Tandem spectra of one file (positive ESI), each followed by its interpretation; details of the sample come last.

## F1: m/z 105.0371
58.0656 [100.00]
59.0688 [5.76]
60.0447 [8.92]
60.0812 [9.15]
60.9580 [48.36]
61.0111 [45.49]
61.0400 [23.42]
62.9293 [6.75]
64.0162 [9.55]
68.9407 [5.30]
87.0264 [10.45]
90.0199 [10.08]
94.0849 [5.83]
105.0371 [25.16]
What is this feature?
The ion is C4H9OS+. A better scan would help confirm this. Retention time: 643 s.

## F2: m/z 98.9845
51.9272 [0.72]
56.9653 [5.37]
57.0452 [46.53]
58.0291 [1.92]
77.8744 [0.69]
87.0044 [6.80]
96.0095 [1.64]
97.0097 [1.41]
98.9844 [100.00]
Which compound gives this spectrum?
Tentative composition C2H4KO2+. This spectrum alone may not be enough to confirm it. Retention time: 644 s.

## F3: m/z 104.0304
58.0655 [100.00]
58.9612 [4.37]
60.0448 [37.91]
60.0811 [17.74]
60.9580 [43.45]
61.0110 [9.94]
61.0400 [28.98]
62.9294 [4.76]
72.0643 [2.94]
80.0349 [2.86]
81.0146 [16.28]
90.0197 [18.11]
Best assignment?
No formula scored well. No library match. Retention time: 646 s.

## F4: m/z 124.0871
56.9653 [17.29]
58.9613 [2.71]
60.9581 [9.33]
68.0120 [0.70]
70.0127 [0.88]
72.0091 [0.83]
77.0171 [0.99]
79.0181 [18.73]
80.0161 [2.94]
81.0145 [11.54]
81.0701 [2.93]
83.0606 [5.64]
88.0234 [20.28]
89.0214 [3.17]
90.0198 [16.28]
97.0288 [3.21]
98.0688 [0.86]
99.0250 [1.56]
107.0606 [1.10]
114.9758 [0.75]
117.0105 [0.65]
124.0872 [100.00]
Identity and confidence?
Tentative composition C6H10N3+. Retention time: 654 s.

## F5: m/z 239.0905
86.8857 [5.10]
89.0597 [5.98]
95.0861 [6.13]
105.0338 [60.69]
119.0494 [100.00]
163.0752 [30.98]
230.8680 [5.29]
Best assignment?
No formula scored well. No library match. Retention time: 654 s.

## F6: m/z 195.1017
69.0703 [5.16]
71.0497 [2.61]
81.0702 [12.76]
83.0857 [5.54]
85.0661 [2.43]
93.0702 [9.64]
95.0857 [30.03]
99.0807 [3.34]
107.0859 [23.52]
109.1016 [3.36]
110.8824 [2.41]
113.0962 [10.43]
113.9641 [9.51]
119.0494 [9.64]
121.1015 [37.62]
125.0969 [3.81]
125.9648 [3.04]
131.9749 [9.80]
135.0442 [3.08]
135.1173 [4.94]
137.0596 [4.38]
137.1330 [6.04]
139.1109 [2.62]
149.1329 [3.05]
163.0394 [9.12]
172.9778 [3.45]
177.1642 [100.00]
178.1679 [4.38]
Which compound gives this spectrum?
Ion C11H15O3+, likely [M+H]+ of C11H14O3; structure open. Retention time: 664 s.
Annotated peaks: m/z 137.0596 C8H9O2+ loss of C3H6O; m/z 121.1015 C9H13+ loss of C2H2O3; m/z 119.0494 C8H7O+ loss of C3H8O2; m/z 113.0962 C7H13O+ loss of C4H2O2; m/z 107.0859 C8H11+ loss of C3H4O3; m/z 95.0857 C7H11+ loss of C4H4O3; m/z 93.0702 C7H9+ loss of C4H6O3; m/z 83.0857 C6H11+ loss of C5H4O3; m/z 81.0702 C6H9+ loss of C5H6O3; m/z 69.0703 C5H9+ loss of C6H6O3

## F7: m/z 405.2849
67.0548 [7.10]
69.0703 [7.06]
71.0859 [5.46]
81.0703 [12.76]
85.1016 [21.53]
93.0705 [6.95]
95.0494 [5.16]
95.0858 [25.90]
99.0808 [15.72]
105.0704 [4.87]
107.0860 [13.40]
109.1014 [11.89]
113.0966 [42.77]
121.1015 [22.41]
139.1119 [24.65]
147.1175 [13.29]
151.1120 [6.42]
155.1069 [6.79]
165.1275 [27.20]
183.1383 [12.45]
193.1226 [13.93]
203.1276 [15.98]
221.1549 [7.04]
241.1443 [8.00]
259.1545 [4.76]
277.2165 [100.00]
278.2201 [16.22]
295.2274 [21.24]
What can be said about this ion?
Tentatively the lipid MG 18:1;O3 (C21H40O7, [M+H]+). Retention time: 665 s.
Annotated peaks: m/z 295.2274 C18H31O3+ loss of C3H10O4; m/z 277.2165 C18H29O2+ loss of C3H12O5; m/z 259.1545 C13H23O5+ loss of C8H18O2; m/z 221.1549 C14H21O2+ loss of C7H20O5; m/z 203.1276 C10H19O4+; m/z 193.1226 C12H17O2+; m/z 183.1383 C11H19O2+; m/z 165.1275 C11H17O+; m/z 155.1069 C9H15O2+; m/z 151.1120 C10H15O+; m/z 147.1175 C11H15+; m/z 139.1119 C9H15O+; m/z 121.1015 C9H13+; m/z 113.0966 C7H13O+; m/z 109.1014 C8H13+; m/z 107.0860 C8H11+; m/z 105.0704 C8H9+; m/z 99.0808 C6H11O+; m/z 95.0858 C7H11+; m/z 95.0494 C6H7O+; m/z 93.0705 C7H9+; m/z 85.1016 C6H13+; m/z 81.0703 C6H9+; m/z 71.0859 C5H11+; m/z 69.0703 C5H9+; m/z 67.0548 C5H7+

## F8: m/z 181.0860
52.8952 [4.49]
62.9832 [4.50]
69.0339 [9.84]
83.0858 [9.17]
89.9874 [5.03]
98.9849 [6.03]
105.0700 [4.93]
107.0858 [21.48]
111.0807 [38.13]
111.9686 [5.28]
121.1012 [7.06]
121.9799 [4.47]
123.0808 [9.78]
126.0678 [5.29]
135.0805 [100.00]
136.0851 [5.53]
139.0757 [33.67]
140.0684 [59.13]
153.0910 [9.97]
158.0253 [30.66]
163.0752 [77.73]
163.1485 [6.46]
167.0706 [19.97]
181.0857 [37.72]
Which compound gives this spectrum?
Ion C10H13O3+, likely [M+H]+ of C10H12O3; structure open. Retention time: 667 s.
Annotated peaks: m/z 181.0857 C10H13O3+ precursor; m/z 167.0706 C9H11O3+ loss of CH2; m/z 163.0752 C10H11O2+ loss of H2O; m/z 153.0910 C9H13O2+ loss of CO; m/z 139.0757 C8H11O2+ loss of C2H2O; m/z 135.0805 C9H11O+ loss of CH2O2; m/z 123.0808 C8H11O+ loss of C2H2O2; m/z 111.0807 C7H11O+ loss of C3H2O2; m/z 107.0858 C8H11+ loss of C2H2O3; m/z 105.0700 C8H9+ loss of C2H4O3; m/z 83.0858 C6H11+ loss of C4H2O3; m/z 69.0339 C4H5O+ loss of C6H8O2

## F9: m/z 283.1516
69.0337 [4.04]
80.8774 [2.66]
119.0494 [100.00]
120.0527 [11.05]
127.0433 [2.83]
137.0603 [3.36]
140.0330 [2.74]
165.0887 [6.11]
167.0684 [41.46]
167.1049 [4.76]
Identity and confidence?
Tentative composition C13H24NaO5+. This ion alone may not settle the call. Retention time: 674 s.
Annotated peaks: m/z 167.1049 C8H16NaO2+ loss of C5H8O3; m/z 167.0684 C7H12NaO3+ loss of C6H12O2; m/z 165.0887 C8H14NaO2+ loss of C5H10O3; m/z 119.0494 C8H7O+ loss of C5H17NaO4; m/z 69.0337 C4H5O+

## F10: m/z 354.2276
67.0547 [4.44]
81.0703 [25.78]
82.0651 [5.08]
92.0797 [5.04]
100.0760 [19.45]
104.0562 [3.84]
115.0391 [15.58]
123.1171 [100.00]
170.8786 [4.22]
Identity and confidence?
Tentative composition C19H32NO5+. Retention time: 675 s.
Annotated peaks: m/z 123.1171 C9H15+; m/z 115.0391 C5H7O3+; m/z 100.0760 C5H10NO+; m/z 82.0651 C5H8N+; m/z 81.0703 C6H9+; m/z 67.0547 C5H7+

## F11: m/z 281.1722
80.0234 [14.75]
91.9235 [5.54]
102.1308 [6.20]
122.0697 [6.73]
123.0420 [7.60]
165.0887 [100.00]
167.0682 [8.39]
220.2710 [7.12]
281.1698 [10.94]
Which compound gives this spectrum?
Tentative composition C14H26NaO4+. Retention time: 675 s.
Annotated peaks: m/z 281.1698 C14H26NaO4+ precursor; m/z 167.0682 C7H12NaO3+ loss of C7H14O; m/z 165.0887 C8H14NaO2+ loss of C6H12O2; m/z 123.0420 C5H8NaO2+ loss of C9H18O2

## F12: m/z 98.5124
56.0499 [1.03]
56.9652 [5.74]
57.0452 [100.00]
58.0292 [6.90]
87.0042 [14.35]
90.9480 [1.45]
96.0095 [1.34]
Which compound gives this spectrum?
No formula scored well. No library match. Retention time: 685 s.

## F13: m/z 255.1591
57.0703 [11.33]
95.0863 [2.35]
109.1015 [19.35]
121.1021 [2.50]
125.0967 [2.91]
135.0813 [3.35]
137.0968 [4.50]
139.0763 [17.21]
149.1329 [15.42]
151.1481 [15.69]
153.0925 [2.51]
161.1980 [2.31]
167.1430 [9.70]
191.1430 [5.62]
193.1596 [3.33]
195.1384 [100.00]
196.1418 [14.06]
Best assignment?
Ion C14H23O4+, likely [M+H]+ of C14H22O4; structure open. Retention time: 697 s.
Annotated peaks: m/z 195.1384 C12H19O2+ loss of C2H4O2; m/z 191.1430 C13H19O+ loss of CH2O2 + H2O; m/z 167.1430 C11H19O+ loss of C3H4O3; m/z 151.1481 C11H19+ loss of C3H4O4; m/z 149.1329 C11H17+ loss of C3H6O4; m/z 139.0763 C8H11O2+ loss of C6H12O2; m/z 137.0968 C9H13O+ loss of C5H10O3; m/z 109.1015 C8H13+ loss of C6H10O4; m/z 57.0703 C4H9+ loss of C10H14O4

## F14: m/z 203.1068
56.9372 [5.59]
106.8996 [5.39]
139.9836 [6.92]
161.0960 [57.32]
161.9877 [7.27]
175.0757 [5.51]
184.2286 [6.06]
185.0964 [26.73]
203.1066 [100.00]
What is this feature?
The ion is C13H15O2+. A better scan would help confirm this. Retention time: 728 s.
Annotated peaks: m/z 203.1066 C13H15O2+ precursor; m/z 185.0964 C13H13O+ loss of H2O; m/z 175.0757 C11H11O2+ loss of C2H4; m/z 161.0960 C11H13O+ loss of C2H2O

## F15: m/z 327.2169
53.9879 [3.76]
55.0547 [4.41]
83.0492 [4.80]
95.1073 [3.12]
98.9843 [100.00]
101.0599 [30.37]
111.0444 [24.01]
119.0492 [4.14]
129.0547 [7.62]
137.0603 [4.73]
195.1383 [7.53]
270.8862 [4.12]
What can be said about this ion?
No formula scored well. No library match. Retention time: 740 s.

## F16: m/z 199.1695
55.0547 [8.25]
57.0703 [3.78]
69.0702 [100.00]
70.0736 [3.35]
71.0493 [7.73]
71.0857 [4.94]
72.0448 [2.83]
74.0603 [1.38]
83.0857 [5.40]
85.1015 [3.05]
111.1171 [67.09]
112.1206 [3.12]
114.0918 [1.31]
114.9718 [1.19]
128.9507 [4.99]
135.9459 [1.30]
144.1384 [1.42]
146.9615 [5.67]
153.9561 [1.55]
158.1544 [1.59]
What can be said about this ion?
Ion C12H23O2+, likely [M+H]+ of C12H22O2; structure open. Retention time: 753 s.
Annotated peaks: m/z 111.1171 C8H15+ loss of C4H8O2; m/z 83.0857 C6H11+ loss of C6H12O2; m/z 71.0857 C5H11+ loss of C7H12O2; m/z 71.0493 C4H7O+ loss of C8H16O; m/z 69.0702 C5H9+ loss of C7H14O2; m/z 55.0547 C4H7+ loss of C8H16O2

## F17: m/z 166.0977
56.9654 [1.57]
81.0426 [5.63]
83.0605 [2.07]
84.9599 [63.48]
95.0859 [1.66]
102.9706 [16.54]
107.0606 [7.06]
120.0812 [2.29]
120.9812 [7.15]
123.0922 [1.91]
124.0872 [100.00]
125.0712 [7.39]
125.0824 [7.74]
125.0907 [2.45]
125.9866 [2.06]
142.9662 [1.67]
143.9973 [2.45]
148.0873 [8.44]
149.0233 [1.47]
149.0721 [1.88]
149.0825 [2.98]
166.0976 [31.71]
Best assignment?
Tentative composition C8H12N3O+. Retention time: 759 s.
Annotated peaks: m/z 166.0976 C8H12N3O+ precursor; m/z 148.0873 C8H10N3+ loss of H2O; m/z 125.0712 C6H9N2O+ loss of C2H3N; m/z 124.0872 C6H10N3+ loss of C2H2O; m/z 107.0606 C6H7N2+ loss of C2H5NO
Chance of each structure for C8H11N3O [M+H]+: N-(4,6-dimethylpyrimidin-2-yl)acetamide, CC(=O)Nc1nc(C)cc(C)n1: 0.04; 1-(4,6-dimethyl-1,3,5-triazin-2-yl)propan-2-one, CC(=O)Cc1nc(C)nc(C)n1: 0.03; N-(2,6-dimethylpyrimidin-4-yl)acetamide, CC(=O)Nc1cc(C)nc(C)n1 (in silico): 0.03; none of these: 0.90

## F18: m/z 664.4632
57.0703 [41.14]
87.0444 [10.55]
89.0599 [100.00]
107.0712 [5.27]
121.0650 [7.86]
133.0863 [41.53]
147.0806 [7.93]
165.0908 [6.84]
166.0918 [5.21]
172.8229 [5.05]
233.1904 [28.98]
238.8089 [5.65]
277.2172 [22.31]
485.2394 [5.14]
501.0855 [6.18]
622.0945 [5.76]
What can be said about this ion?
Tentatively Oxtoxynol-10, CC(C)(C)CC(C)(C)c1ccc(OCCOCCOCCOCCOCCOCCOCCOCCOCCOCCO)cc1 (C34H62O11, [M+NH4]+). Retention time: 765 s.
Annotated peaks: m/z 277.2172 C18H29O2+; m/z 233.1904 C16H25O+; m/z 165.0908 C10H13O2+; m/z 147.0806 C10H11O+; m/z 133.0863 C6H13O3+; m/z 121.0650 C8H9O+; m/z 107.0712 C4H11O3+; m/z 89.0599 C4H9O2+; m/z 87.0444 C4H7O2+; m/z 57.0703 C4H9+
Chance of each structure for C34H62O11 [M+NH4]+: Oxtoxynol-10, CC(C)(C)CC(C)(C)c1ccc(OCCOCCOCCOCCOCCOCCOCCOCCOCCOCCO)cc1: 0.53; CCCCCCCCc1ccc(OCCOCCOCCOCCOCCOCCOCCOCCOCCOCCO)cc1: 0.07; none of these: 0.40

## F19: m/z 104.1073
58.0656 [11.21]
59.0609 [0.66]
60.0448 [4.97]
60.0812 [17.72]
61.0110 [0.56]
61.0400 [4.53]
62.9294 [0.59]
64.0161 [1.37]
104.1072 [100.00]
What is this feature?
[M]+ of C5H14NO, probably Choline, C[N+](C)(C)CCO. Class: Organonitrogen compounds. Retention time: 780 s.
Annotated peaks: m/z 104.1072 C5H14NO+ precursor; m/z 60.0812 C3H10N+ protonated trimethylamine; m/z 60.0448 C2H6NO+ loss of C3H8; m/z 58.0656 C3H8N+ dimethyliminium
Chance of each structure for C5H14NO [M]+: Choline, C[N+](C)(C)CCO: 0.81; none of these: 0.19

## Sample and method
This injection: method: positive mode, data-dependent MS2, Q Exactive; run type: pooled QC
Dataset: Metabolomics Workbench ST000288 - GNPS - Metabolomic profiling of AML Cell Lines
Tags: Metabolomics Workbench, ST000288, In vitro study
